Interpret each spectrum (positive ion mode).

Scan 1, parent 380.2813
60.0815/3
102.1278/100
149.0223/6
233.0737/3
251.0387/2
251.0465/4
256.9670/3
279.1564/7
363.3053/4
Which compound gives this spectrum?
Tentative formulas, best first: C22H38NO4+ (score 0.78, explains 49%). If C22H38NO4+: main product ions: 149.0223 C8H5O3+, 102.1278 C6H16N+. It comes off at 304 s.

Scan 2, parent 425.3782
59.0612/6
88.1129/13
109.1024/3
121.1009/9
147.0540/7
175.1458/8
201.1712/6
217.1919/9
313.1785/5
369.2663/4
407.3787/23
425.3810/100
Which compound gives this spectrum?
Fragments with one fitting formula: 121.1009 C9H13+, 109.1024 C8H13+, 88.1129 C5H14N+, 59.0612 C2H7N2+. It comes off at 305 s.

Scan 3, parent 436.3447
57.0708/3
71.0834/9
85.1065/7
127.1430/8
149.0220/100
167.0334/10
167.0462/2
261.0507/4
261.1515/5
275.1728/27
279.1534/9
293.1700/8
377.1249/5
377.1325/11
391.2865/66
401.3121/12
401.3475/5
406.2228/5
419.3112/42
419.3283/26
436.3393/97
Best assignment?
The ion is C26H46NO4+. This scan alone may not settle the call. It comes off at 305 s.

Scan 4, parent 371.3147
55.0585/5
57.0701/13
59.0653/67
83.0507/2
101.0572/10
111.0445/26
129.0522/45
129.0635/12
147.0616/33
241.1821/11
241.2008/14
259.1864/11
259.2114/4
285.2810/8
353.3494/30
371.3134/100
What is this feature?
The ion is C22H43O4+. This scan alone may not settle the call. It comes off at 306 s.

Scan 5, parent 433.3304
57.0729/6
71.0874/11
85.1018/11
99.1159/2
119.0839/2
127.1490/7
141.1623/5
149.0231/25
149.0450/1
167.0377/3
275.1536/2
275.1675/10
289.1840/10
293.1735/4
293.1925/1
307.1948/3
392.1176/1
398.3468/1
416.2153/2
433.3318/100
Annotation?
The ion is C27H45O4+. This scan alone may not settle the call. It comes off at 307 s.

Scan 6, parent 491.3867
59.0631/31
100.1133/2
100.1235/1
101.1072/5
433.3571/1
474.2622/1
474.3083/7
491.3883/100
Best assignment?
Fragments with one fitting formula: 101.1072 C5H13N2+, 100.1133 C6H14N+. It comes off at 307 s.

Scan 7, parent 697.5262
514.4616/16
638.4548/27 (C34H66NNaO6P+ (loss of C3H9N))
697.5275/100 (C37H75N2NaO6P+ precursor)
Which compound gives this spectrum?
Likely the lipid SM 32:1;O2 (C37H75N2O6P, [M+Na]+). Confidence 0.87. It comes off at 307 s.

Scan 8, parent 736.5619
184.0725/15 (C10H11NNaO+)
678.5067/100 (C42H65N5NaO+ (loss of C2H6N2))
736.5584/29 (C44H71N7NaO+ precursor)
Best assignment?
Ion formula probably C44H71N7NaO+. This scan alone may not settle the call. Confidence 0.79. It comes off at 312 s.

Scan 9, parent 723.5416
540.4725/17
664.4657/25 (C36H68NNaO6P+ (loss of C3H9N))
723.5404/100 (C39H77N2NaO6P+ precursor)
Which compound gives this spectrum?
A weak lead: SM 34:2;O2, C39H77N2O6P, [M+Na]+. Confidence 0.56. It comes off at 317 s.

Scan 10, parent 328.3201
69.0719/3
83.0860/3
95.0859/2
97.1026/4
121.1010/5 (C9H13+)
135.1174/7 (C10H15+)
149.1340/5
163.1496/3
177.1626/3
247.2436/24 (C18H31+ (loss of C2H11NO2))
265.2518/31 (C18H33O+ (loss of C2H9NO))
311.2943/100 (C20H39O2+ (loss of NH3))
328.3215/28 (C20H42NO2+ precursor)
What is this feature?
Likely the lipid FA 18:1 ethyl ester (C20H38O2, [M+NH4]+). Confidence 0.72. It comes off at 319 s.

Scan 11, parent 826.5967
184.0738/9 (C5H15NO4P+)
327.2956/1
337.2795/1
375.2942/1
385.2698/1 (C18H42O6P+)
387.2807/1
549.5005/1
643.5087/1
643.5312/2 (C41H71O5+)
685.5095/1
726.5179/1
728.4981/1
766.4486/1
766.4751/1
767.4741/1
767.5031/1
767.5162/1
767.5585/1 (C44H80O8P+ (loss of C2H5NO))
773.5156/1
791.5468/1
808.5856/15 (C46H83NO8P+ (loss of H2O))
808.6378/1
809.5083/1
809.5558/1
826.5908/100 (C46H85NO9P+ precursor)
Which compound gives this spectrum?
A weak lead: PC 38:4;O, C46H84NO9P, [M+H]+. This scan alone may not settle the call. Confidence 0.63. It comes off at 321 s.

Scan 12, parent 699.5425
146.9805/1
494.4908/1 (C32H64NO2+)
516.4750/13
640.4682/28 (C34H68NNaO6P+ (loss of C3H9N))
654.4341/1
697.3074/1
699.5421/100 (C37H77N2NaO6P+ precursor)
What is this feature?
C37H77N2NaO6P+; most likely C37H77N2O6P as [M+Na]+. No structure assigned. Confidence 0.96. It comes off at 322 s.

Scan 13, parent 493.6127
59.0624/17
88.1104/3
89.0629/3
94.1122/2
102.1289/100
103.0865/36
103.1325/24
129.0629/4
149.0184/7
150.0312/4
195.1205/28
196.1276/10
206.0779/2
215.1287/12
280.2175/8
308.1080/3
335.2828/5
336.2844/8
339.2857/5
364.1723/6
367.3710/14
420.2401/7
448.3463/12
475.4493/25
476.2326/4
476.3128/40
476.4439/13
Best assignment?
Fragments with one fitting formula: 103.0865 C4H11N2O+, 102.1289 C6H16N+. It comes off at 324 s.

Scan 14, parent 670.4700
119.0858/16 (C9H11+)
385.2945/2
519.3674/4
533.3654/3
653.4418/100 (C40H61O7+ (loss of NH3))
670.4669/54 (C40H64NO7+ precursor)
What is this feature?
C40H64NO7+; most likely C40H60O7 as [M+NH4]+. No structure assigned. Confidence 0.79. It comes off at 326 s.
Candidates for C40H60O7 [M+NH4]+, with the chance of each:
CCCCCCCCCCCCCCCCCC(=O)OCC(O)C1OC(c2ccc(C)cc2)OC2COC(c3ccc(C)cc3)OC21: 0.30
CCCCCCCCCCCCCCCCCC(=O)OCC(O)C1OC(c2ccc(C)c(C)c2)OC2COC(c3ccccc3)OC21 (in silico): 0.03
CCCCCCCCCCCCCCCC(=O)OCC(O)C1OC(c2ccc(CC)cc2)OC2COC(c3ccc(CC)cc3)OC21 (in silico): 0.03
something else: 0.64

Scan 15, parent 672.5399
224.2366/7 (C15H30N+)
236.2356/49
254.2482/4 (C16H32NO+)
264.2685/18 (C18H34N+)
282.2777/2
462.4667/5 (C31H60NO+)
474.4711/12
476.4850/5 (C32H62NO+)
492.4771/69 (C32H62NO2+)
510.4872/21 (C32H64NO3+)
654.5280/100 (C38H72NO7+ (loss of H2O))
654.5607/26
655.4346/2
655.4671/2
672.5402/72 (C38H74NO8+ precursor)
Identity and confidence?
Likely the lipid HexCer 32:1;O2 (C38H73NO8, [M+H]+). Confidence 0.76. It comes off at 331 s.

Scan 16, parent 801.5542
203.1424/6 (C14H19O+)
219.1737/100 (C15H23O+)
728.4647/8 (C44H62N3O6+ (loss of C4H11N))
784.5270/38 (C48H70N3O6+ (loss of NH3))
798.9890/2
801.5529/61 (C48H73N4O6+ precursor)
What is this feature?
Tentatively Irganox 3114, CC(C)(C)c1cc(Cn2c(=O)n(Cc3cc(C(C)(C)C)c(O)c(C(C)(C)C)c3)c(=O)n(Cc3cc(C(C)(C)C)c(O)c(C(C)(C)C)c3)c2=O)cc(C(C)(C)C)c1O (C48H69N3O6, [M+NH4]+). Likely class: Benzene and substituted derivatives. Confidence 0.66. It comes off at 338 s.
Candidates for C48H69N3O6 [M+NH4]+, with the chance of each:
Irganox 3114, CC(C)(C)c1cc(Cn2c(=O)n(Cc3cc(C(C)(C)C)c(O)c(C(C)(C)C)c3)c(=O)n(Cc3cc(C(C)(C)C)c(O)c(C(C)(C)C)c3)c2=O)cc(C(C)(C)C)c1O: 0.66
something else: 0.34

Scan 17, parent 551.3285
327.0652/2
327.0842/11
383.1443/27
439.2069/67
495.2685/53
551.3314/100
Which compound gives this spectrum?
Ion formula probably C34H48O4P+. Another ion of the same compound would help confirm this. It comes off at 339 s.

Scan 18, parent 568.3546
327.0756/8
383.1412/15 (C22H24O4P+)
439.2045/51 (C26H32O4P+)
495.2641/39 (C30H40O4P+ (loss of C4H11N))
551.3316/100 (C34H48O4P+ (loss of NH3))
568.3611/16 (C34H51NO4P+ precursor)
What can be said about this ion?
C34H51NO4P+; most likely C34H47O4P as [M+NH4]+. No structure assigned. Confidence 0.90. It comes off at 339 s.
Candidates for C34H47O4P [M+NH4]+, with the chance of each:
bis(2,4-ditert-butylphenyl) phenyl phosphate, CC(C)(C)c1ccc(OP(=O)(Oc2ccccc2)Oc2ccc(C(C)(C)C)cc2C(C)(C)C)c(C(C)(C)C)c1: 0.22
CC(C)(C)c1ccc(OP(=O)(Oc2ccc(C(C)(C)C)cc2)Oc2ccc(C(C)(C)C)cc2C(C)(C)C)cc1 (in silico): 0.12
something else: 0.66

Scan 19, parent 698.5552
250.2610/2
262.2533/28 (C18H32N+)
264.2691/3
280.2632/5 (C18H34NO+)
500.4827/12 (C34H62NO+)
502.4858/2
518.4953/45 (C34H64NO2+)
536.5123/7
678.3793/2
680.5449/100 (C40H74NO7+ (loss of H2O))
681.4404/3
698.5579/54 (C40H76NO8+ precursor)
Which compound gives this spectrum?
A weak lead: HexCer 34:2;O2, C40H75NO8, [M+H]+. Confidence 0.52. It comes off at 340 s.

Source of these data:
Run type: pooled QC
Method: positive mode QTOF
Dataset: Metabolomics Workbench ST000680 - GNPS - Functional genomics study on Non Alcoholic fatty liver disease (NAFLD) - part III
